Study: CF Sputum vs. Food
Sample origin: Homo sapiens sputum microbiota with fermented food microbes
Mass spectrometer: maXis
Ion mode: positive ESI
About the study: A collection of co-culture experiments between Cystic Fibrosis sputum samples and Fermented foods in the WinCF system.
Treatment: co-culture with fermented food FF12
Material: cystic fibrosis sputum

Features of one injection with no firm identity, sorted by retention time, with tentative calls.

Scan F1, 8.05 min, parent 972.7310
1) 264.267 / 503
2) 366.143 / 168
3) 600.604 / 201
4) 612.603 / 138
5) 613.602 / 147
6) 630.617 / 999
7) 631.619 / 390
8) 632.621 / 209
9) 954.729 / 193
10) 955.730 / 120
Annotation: Probably Hex2Cer 42:2;O2, C54H101NO13, as [M+H]+.

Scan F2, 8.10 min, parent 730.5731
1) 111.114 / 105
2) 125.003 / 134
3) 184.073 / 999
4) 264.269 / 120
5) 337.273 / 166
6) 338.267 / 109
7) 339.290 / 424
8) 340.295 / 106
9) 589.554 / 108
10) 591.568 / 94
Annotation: Tentative composition C41H81NO7P+.
Peak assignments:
  264.269 C18H34N+
  337.273 C21H37O3+
  339.290 C21H39O3+
  589.554 C39H73O3+ (C2H8NO4P lost)

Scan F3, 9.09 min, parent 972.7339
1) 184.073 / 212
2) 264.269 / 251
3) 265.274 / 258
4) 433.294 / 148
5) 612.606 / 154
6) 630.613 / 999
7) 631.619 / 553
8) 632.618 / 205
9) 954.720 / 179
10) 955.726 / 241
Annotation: Composition C54H102NO13+; not identified further.

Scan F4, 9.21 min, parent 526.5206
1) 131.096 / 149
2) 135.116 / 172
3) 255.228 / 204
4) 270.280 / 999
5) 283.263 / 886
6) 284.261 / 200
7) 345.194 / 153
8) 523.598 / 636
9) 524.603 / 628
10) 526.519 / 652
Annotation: Tentative composition C33H68NO3+. Some main peaks are unassigned, so the spectrum may be mixed.

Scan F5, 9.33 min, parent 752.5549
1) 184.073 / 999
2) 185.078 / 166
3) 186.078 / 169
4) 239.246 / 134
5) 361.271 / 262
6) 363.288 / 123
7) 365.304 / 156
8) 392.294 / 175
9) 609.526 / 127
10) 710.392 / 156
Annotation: Tentative composition C43H79NO7P+. A better scan would help confirm this.
Peak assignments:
  365.304 C23H41O3+
  609.526 C41H69O3+ (C2H10NO4P lost)

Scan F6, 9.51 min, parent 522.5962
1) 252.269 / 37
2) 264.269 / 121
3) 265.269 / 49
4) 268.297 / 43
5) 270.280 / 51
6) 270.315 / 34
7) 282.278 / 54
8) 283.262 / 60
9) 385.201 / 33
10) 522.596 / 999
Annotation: Tentative composition C36H76N+.

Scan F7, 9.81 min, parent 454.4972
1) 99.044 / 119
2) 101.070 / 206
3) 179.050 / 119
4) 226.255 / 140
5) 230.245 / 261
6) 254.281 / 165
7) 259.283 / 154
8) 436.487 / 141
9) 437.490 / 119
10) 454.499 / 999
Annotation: Tentative composition C30H64NO+. A better scan would help confirm this. Some main peaks are unassigned, so the spectrum may be mixed.

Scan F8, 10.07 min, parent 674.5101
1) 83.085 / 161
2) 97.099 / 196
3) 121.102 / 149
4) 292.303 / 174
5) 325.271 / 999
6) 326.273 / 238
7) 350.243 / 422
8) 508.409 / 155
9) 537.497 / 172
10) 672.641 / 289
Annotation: Low-mass fragments fit 121.102 C9H13+.
